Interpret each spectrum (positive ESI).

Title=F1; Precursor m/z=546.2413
332.143  100
185.092  94 [C8H13N2O3+]
235.093  62 [C8H15N2O6+]
187.105  44
217.081  36 [C8H13N2O5+]
203.107  31 [C13H15O2+]
157.101  28 [C12H13+]
215.135  27
284.093  17
298.185  17
272.112  17
314.144  17
377.060  16 [C11H13N4O11+]
410.212  16 [C16H32N3O9+]
335.848  15
169.097  14 [C8H13N2O2+]
283.103  13
244.094  12
331.171  12 [C11H27N2O9+]
344.150  12 [C19H22NO5+]
363.240  12
312.136  11
316.194  11 [C19H26NO3+]
253.098  11
290.052  11
170.044  11 [C7H8NO4+]
199.154  11 [C9H19N4O+]
214.098  11 [C12H12N3O+]
245.071  11
529.176  10
152.084  10
229.114  10 [C5H17N4O6+]
163.101  9
195.082  9 [C14H11O+]
333.142  9
286.146  8
-> Ion C22H36N5O11+, likely [M+H]+ of C22H35N5O11; structure open. Likely class: Polypeptides. This scan alone may not settle the call. Estimated probability 0.88. RT = 103 s.
Chance of each structure for C22H35N5O11 [M+H]+: CC(C)C(NC(=O)C(N)CC(=O)O)C(=O)N1CCCC1C(=O)NC(CO)C(=O)NC(CCC(=O)O)C(=O)O (in silico) (0.17) | none of these (0.83)

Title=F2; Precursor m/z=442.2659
230.114  100 [C9H16N3O4+]
213.087  19 [C9H13N2O4+]
244.130  17 [C10H18N3O4+]
86.098  16 [C5H12N+]
185.166  12 [C10H21N2O+]
231.118  9
233.068  9
173.126  9
70.067  8 [C4H8N+]
133.062  8 [C4H9N2O3+]
147.082  7 [C10H11O+]
245.130  6
214.090  5
197.126  4
329.181  4
169.132  3
-> Ion C20H36N5O6+, likely [M+H]+ of C20H35N5O6; structure open. Estimated probability 0.84. RT = 105 s.
Chance of each structure for C20H35N5O6 [M+H]+: CCC(C)C(N)C(=O)NC(C(=O)N1CCCC1C(=O)NC(CC(N)=O)C(=O)O)C(C)C (in silico) (0.06) | CC(C)CC(N)C(=O)NC(C(=O)N1CCCC1C(=O)NC(CC(N)=O)C(=O)O)C(C)C (in silico) (0.04) | none of these (0.90)

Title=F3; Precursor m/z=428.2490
244.131  100 [C10H18N3O4+]
147.079  44
227.105  19
217.120  15
245.142  15
183.151  12 [C10H19N2O+]
70.066  11 [C4H8N+]
246.133  10
157.132  9
199.084  8 [C7H11N4O3+]
140.144  7 [C9H18N+]
229.162  7
257.089  6 [C9H13N4O5+]
102.057  6 [C4H8NO2+]
141.104  6 [C7H13N2O+]
213.132  6 [C9H17N4O2+]
86.102  6
218.134  6
125.081  5 [C5H9N4+]
130.048  5
149.080  5
155.086  5 [C12H11+]
329.106  5
129.097  5
269.091  5
291.062  5
148.078  5
197.126  5
238.116  5 [C6H16N5O5+]
326.164  5 [C17H20N5O2+]
236.113  4
267.192  4 [C11H27N2O5+]
286.297  4
198.076  4
255.100  4
153.100  4
-> Ion C19H34N5O6+, likely [M+H]+ of C19H33N5O6; structure open. Likely class: Polypeptides. This scan alone may not settle the call. Estimated probability 0.82. RT = 109 s.
Chance of each structure for C19H33N5O6 [M+H]+: CCC(C)C(NC(=O)C(C)N)C(=O)N1CCCC1C(=O)NC(CCC(N)=O)C(=O)O (in silico) (0.11) | CC(C)CC(NC(=O)C(C)N)C(=O)N1CCCC1C(=O)NC(CCC(N)=O)C(=O)O (in silico) (0.07) | none of these (0.82)

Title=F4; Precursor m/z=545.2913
215.139  100 [C10H19N2O3+]
230.114  70 [C9H16N3O4+]
231.121  20
316.182  19 [C9H26N5O7+]
252.097  18 [C11H14N3O4+]
216.130  15
140.069  15
199.112  14 [C14H15O+]
119.081  13 [C4H11N2O2+]
171.109  12
217.085  12
183.153  10
283.693  10
332.149  10 [C13H22N3O7+]
335.077  10
392.172  9 [C20H26NO7+]
331.173  9
167.087  9 [C13H11+]
169.056  9
244.129  8 [C10H18N3O4+]
312.124  8
70.068  8
212.095  8
243.178  8
465.235  8
333.149  8
349.212  8
272.111  7
314.116  7 [C9H20N3O9+]
317.176  7
527.285  7 [C23H39N6O8+ (H2O lost)]
203.108  7 [C13H15O2+]
505.716  7
510.271  7
531.700  7
213.078  7
-> Ion C23H41N6O9+, likely [M+H]+ of C23H40N6O9; structure open. This scan alone may not settle the call. Estimated probability 0.86. RT = 109 s.
Chance of each structure for C23H40N6O9 [M+H]+: CC(C)C(NC(=O)C1CCCN1C(=O)C(NC(=O)C(CCC(N)=O)NC(=O)C(N)C(C)O)C(C)O)C(=O)O (in silico) (0.18) | none of these (0.82)

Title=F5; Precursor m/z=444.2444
244.130  100
173.129  39 [C8H17N2O2+]
231.098  32 [C9H15N2O5+]
147.075  31
230.113  29 [C9H16N3O4+]
185.166  14 [C10H21N2O+]
213.117  13 [C5H17N4O5+]
197.126  10
227.108  10 [C15H15O2+]
201.129  9 [C14H17O+]
332.125  9
86.094  9
87.099  8
226.085  8
245.124  8 [C9H17N4O4+]
316.180  7
170.135  7
240.116  7 [C7H18N3O6+]
331.144  7
186.095  7
232.101  7
363.142  7
127.085  7
143.118  7 [C7H15N2O+]
223.133  7 [C13H19O3+]
250.105  7
281.143  6 [C9H21N4O6+]
438.264  6
128.859  6
345.174  6 [C14H25N4O6+ (C5H9NO lost)]
200.190  6
205.089  6
313.173  6
196.063  6
199.109  6 [C9H15N2O3+]
207.020  6
-> Ion C19H34N5O7+, likely [M+H]+ of C19H33N5O7; structure open. This scan alone may not settle the call. Estimated probability 0.89. RT = 114 s.
Chance of each structure for C19H33N5O7 [M+H]+: CC(C)C(NC(=O)C(N)C(C)O)C(=O)N1CCCC1C(=O)NC(CCC(N)=O)C(=O)O (in silico) (0.06) | CCC(C)C(NC(=O)C(N)CO)C(=O)N1CCCC1C(=O)NC(CCC(N)=O)C(=O)O (in silico) (0.04) | none of these (0.90)

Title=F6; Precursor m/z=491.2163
229.156  100
182.044  77 [C8H8NO4+]
217.133  39 [C13H17N2O+]
171.076  30 [C7H11N2O3+]
120.085  24 [C5H14NS+]
244.137  23 [C12H22NO2S+]
341.182  19
263.074  18
230.162  17
70.065  15 [C4H8N+]
183.144  15
246.045  14
199.075  12
147.075  11 [C5H11N2O3+]
245.134  11
211.142  10
224.039  10
296.163  9
335.124  9
203.104  9
176.038  9 [C6H10NO3S+]
342.198  9
280.108  8
154.056  8
183.052  8
366.186  8
381.205  8
349.129  8
132.084  7 [C6H14NS+]
264.133  7 [C13H18N3O3+]
184.069  7
221.119  7
233.117  7 [C14H17O3+]
327.109  7
136.069  7
266.154  7
-> Ion C20H35N4O8S+, likely [M+H]+ of C20H34N4O8S; structure open. Likely class: Polypeptides. Estimated probability 0.90. RT = 116 s

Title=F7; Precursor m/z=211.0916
168.070  100
183.095  56 [C9H15N2S+ (CO lost)]
196.063  43
184.104  22
170.077  19
177.055  18
197.073  17 [C9H13N2OS+ (CH2 lost)]
169.079  14 [C8H13N2S+ (C2H2O lost)]
167.122  13
154.115  12
192.085  12
128.042  11
134.040  11
179.059  11
109.023  10
84.973  10 [C3HOS+]
205.017  10
142.052  9
165.036  9 [C9H9OS+ (CH6N2 lost)]
198.076  9
138.137  8
194.078  8
130.063  7
-> Tentative composition C10H15N2OS+. This ion alone may not settle the call. Estimated probability 0.77. RT = 116 s

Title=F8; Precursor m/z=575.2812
217.134  100 [C13H17N2O+]
428.215  76
331.162  64
245.136  44
323.169  39
234.101  37 [C15H12N3+]
429.226  23
244.131  22
120.082  19 [C8H10N+]
218.136  18
263.082  18 [C16H11N2O2+]
126.052  16
130.048  16
344.181  16
443.243  16
356.156  15 [C14H22N5O6+]
393.145  15
226.116  14 [C5H16N5O5+]
183.154  14
187.123  12 [C12H15N2+]
314.123  12
332.156  12 [C12H22N5O6+]
355.083  12 [C19H15O7+]
106.049  12
216.048  12
318.668  12
200.127  12
262.132  12
337.192  12
115.088  11 [C5H11N2O+]
201.120  11
361.192  11 [C23H25N2O2+]
571.302  11
169.097  11 [C8H13N2O2+]
212.104  10
329.153  10 [C18H21N2O4+]
-> Likely NC(=O)CCC(NC(=O)C1CCCN1C(=O)C1CCCN1C(=O)C(N)Cc1ccccc1)C(=O)NC(CO)C(=O)O or a close isomer (C27H38N6O8, [M+H]+). This scan alone may not settle the call. Estimated probability 0.71. RT = 116 s.
Chance of each structure for C27H38N6O8 [M+H]+: NC(=O)CCC(NC(=O)C1CCCN1C(=O)C1CCCN1C(=O)C(N)Cc1ccccc1)C(=O)NC(CO)C(=O)O (0.71) | none of these (0.29)

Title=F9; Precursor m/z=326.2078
213.124  100 [C10H17N2O3+]
70.066  16 [C4H8N+]
116.071  13 [C5H10NO2+]
229.152  11
214.129  10
185.167  9
183.149  9 [C10H19N2O+]
98.066  8
190.032  8
172.042  8
211.140  7
167.155  6 [C10H19N2+]
215.138  5 [C10H19N2O3+]
86.097  4 [C5H12N+]
146.022  4
239.081  4
184.153  4
250.095  4
287.971  3
276.168  3
-> Tentatively Ile-Pro-Pro, CCC(C)C(N)C(=O)N1CCCC1C(=O)N1CCCC1C(=O)O or a related isomer (C16H27N3O4, [M+H]+). Estimated probability 0.51. RT = 120 s.
Chance of each structure for C16H27N3O4 [M+H]+: Ile-Pro-Pro, CCC(C)C(N)C(=O)N1CCCC1C(=O)N1CCCC1C(=O)O (0.32) | Leu-Pro-Pro, CC(C)CC(N)C(=O)N1CCCC1C(=O)N1CCCC1C(=O)O (0.26) | none of these (0.42)

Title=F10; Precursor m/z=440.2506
212.105  100
229.153  45 [C11H21N2O3+]
211.142  44
183.151  40 [C10H19N2O+]
196.062  36
326.206  35
184.109  33 [C8H14N3O2+]
213.117  30 [C5H17N4O5+]
230.117  28 [C14H16NO2+]
310.152  27
327.172  21 [C19H23N2O3+]
227.104  18
197.123  17 [C5H17N4O4+]
354.173  15 [C15H24N5O5+ (C5H10O lost)]
124.078  12
126.052  12
244.114  11
304.114  11
116.072  11 [C5H10NO2+]
232.115  11 [C17H14N+]
125.070  11 [C6H9N2O+]
286.178  10
70.066  10 [C4H8N+]
155.038  10
210.141  10
169.130  9
195.082  9 [C14H11O+]
203.104  9
267.129  9 [C8H19N4O6+]
147.110  8
220.106  8
254.123  8 [C10H16N5O3+]
258.132  8 [C12H20NO5+]
281.101  8 [C14H17O6+]
292.133  8
183.080  8 [C13H11O+]
-> Ion C20H34N5O6+, likely [M+H]+ of C20H33N5O6; structure open. This scan alone may not settle the call. Estimated probability 0.90. RT = 122 s.
Chance of each structure for C20H33N5O6 [M+H]+: CCC(C)C(N)C(=O)N1CCCC1C(=O)NC(CC(N)=O)C(=O)N1CCCC1C(=O)O (in silico) (0.05) | CC(C)CC(N)C(=O)N1CCCC1C(=O)NC(CC(N)=O)C(=O)N1CCCC1C(=O)O (in silico) (0.05) | none of these (0.90)

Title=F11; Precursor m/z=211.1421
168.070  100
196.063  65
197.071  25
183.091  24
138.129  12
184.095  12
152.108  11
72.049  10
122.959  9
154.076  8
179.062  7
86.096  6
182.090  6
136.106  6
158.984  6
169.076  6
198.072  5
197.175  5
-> Tentative composition C6H19N4O4+. Possibly formed in the source. Some main peaks are unassigned, so the spectrum may be mixed. RT = 122 s

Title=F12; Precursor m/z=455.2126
215.138  100 [C10H19N2O3+]
216.144  17
169.133  16 [C9H17N2O+]
70.067  15
245.115  15
181.097  14 [C9H13N2O2+]
102.057  9 [C4H8NO2+]
213.087  8 [C9H13N2O4+]
197.126  7
130.050  6 [C5H8NO3+]
167.081  6 [C8H11N2O2+]
183.145  5
448.842  5
186.124  5 [C8H16N3O2+]
320.126  5 [C15H18N3O5+]
439.212  5
84.045  5 [C4H6NO+]
190.041  5
132.099  5
159.088  5 [C5H11N4O2+]
106.062  5
241.091  5
292.148  5 [C11H22N3O6+]
171.126  4
383.137  4
226.123  4 [C15H16NO+]
411.142  4
72.087  4
218.134  4
260.154  4
214.095  4
247.120  4
277.118  4
343.200  4
419.259  4
195.073  4
-> Ion C20H31N4O8+, likely [M+H]+ of C20H30N4O8; structure open. This scan alone may not settle the call. Estimated probability 0.80. RT = 124 s.
Chance of each structure for C20H30N4O8 [M+H]+: CC(C)C(NC(=O)C1CCCN1C(=O)C(CCC(=O)O)NC(=O)C1CCC(=O)N1)C(=O)O (in silico) (0.13) | none of these (0.87)

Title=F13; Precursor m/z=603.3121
244.131  100
197.131  19 [C15H17+]
147.075  14
169.133  14 [C9H17N2O+]
407.193  10
245.129  9 [C14H17N2O2+]
136.077  8 [C8H10NO+]
233.130  7
603.318  5 [precursor]
261.124  5 [C14H17N2O3+]
227.106  5
504.248  4
457.244  4
360.193  3
-> Likely CC(C)C(N)C(=O)N1CCCC1C(=O)NC(Cc1ccc(O)cc1)C(=O)N1CCCC1C(=O)NC(CCC(N)=O)C(=O)O or a close isomer (C29H42N6O8, [M+H]+). Likely class: Polypeptides. Estimated probability 0.77. RT = 124 s.
Chance of each structure for C29H42N6O8 [M+H]+: CC(C)C(N)C(=O)N1CCCC1C(=O)NC(Cc1ccc(O)cc1)C(=O)N1CCCC1C(=O)NC(CCC(N)=O)C(=O)O (0.77) | none of these (0.23)

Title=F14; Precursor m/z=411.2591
213.126  100
171.148  31 [C9H19N2O+]
312.192  16 [C15H26N3O4+ (C5H9NO lost)]
244.124  15
298.179  15
218.078  13 [C7H12N3O5+]
116.075  12
146.061  12 [C9H8NO+]
345.269  12
123.056  12 [C6H7N2O+]
70.072  11
286.060  11
113.086  10
181.090  10
183.110  10 [C4H15N4O4+]
227.102  10 [C10H15N2O4+]
315.037  10
141.072  10
216.134  10 [C9H18N3O3+]
233.165  10 [C14H21N2O+]
215.138  10 [C10H19N2O3+]
110.077  10
208.104  10
134.099  9
187.065  9
226.152  9
383.199  9
169.136  9
240.067  9
256.129  8 [C11H18N3O4+]
284.133  8
113.134  8 [C8H17+]
197.126  8
217.128  8 [C8H17N4O3+]
233.097  8
143.156  7 [C8H19N2+]
-> Tentatively CC(C)C(N)C(=O)NC(C(=O)N1CCCC1C(=O)N1CCCC1C(=O)O)C(C)C or a related isomer (C20H34N4O5, [M+H]+). This scan alone may not settle the call. Estimated probability 0.63. RT = 126 s.
Chance of each structure for C20H34N4O5 [M+H]+: CC(C)C(N)C(=O)NC(C(=O)N1CCCC1C(=O)N1CCCC1C(=O)O)C(C)C (0.63) | CC(C)C(N)C(=O)N1CCCC1C(=O)OC(=O)C1CCCN1C(=O)C(N)C(C)C (0.06) | none of these (0.31)

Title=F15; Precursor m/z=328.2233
229.155  100 [C11H21N2O3+ (C5H9NO lost)]
183.153  34
70.069  26
215.143  25 [C15H19O+]
213.122  20 [C10H17N2O3+]
116.071  17 [C5H10NO2+]
208.105  17
230.152  12
146.022  10
322.183  10
110.075  9
216.143  9
169.144  9
185.160  8
72.081  7 [C4H10N+]
175.118  7
209.107  7
117.079  6
164.079  6
112.146  6
244.123  6
165.101  6 [C9H13N2O+]
167.147  5
217.129  5
269.060  5
86.097  5 [C5H12N+]
200.172  5
303.203  5
170.143  5
296.097  5
120.082  5 [C8H10N+]
162.060  5
180.113  4 [C9H14N3O+]
211.149  4
245.080  4
299.187  4
-> Tentative composition C16H30N3O4+. Estimated probability 0.84. RT = 128 s.
Chance of each structure for C16H29N3O4 [M+H]+: CCC(C)C(NC(=O)C1CCCN1C(=O)C(N)C(C)C)C(=O)O (0.14) | Diprotin B, CC(C)CC(NC(=O)C1CCCN1C(=O)C(N)C(C)C)C(=O)O (0.12) | Ile-Pro-Val, CCC(C)C(N)C(=O)N1CCCC1C(=O)NC(C(=O)O)C(C)C (0.09) | none of these (0.65)

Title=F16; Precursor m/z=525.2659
244.129  100 [C10H18N3O4+]
245.129  23 [C14H17N2O2+]
147.082  19 [C10H11O+]
183.151  17 [C10H19N2O+]
227.108  16
259.117  15
229.124  13
314.186  13
315.177  12
205.099  11
244.034  11 [C11H6N3O4+]
366.101  11 [C14H16N5O7+]
201.120  10
376.145  10 [C13H22N5O8+]
326.168  10
239.150  9
263.113  9
374.675  9
228.112  9 [C13H14N3O+]
375.219  9
217.122  9
269.191  9
155.102  8
169.056  8
204.132  8
213.112  8
129.098  8
226.114  8 [C5H16N5O5+]
312.159  8
377.098  8
198.121  8
130.048  7
199.079  7
523.190  7
283.135  7
349.168  7
-> Ion C23H37N6O8+, likely [M+H]+ of C23H36N6O8; structure open. Likely class: Polypeptides. This scan alone may not settle the call. Estimated probability 0.82. RT = 133 s

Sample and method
Species: Pseudomonas aeruginosa
MS platform: microTOF LC
Study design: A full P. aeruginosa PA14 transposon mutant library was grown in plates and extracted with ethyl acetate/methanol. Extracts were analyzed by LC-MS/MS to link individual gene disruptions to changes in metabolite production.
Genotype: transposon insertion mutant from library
Strain: PA14
Extract: ethyl acetate/methanol
Project: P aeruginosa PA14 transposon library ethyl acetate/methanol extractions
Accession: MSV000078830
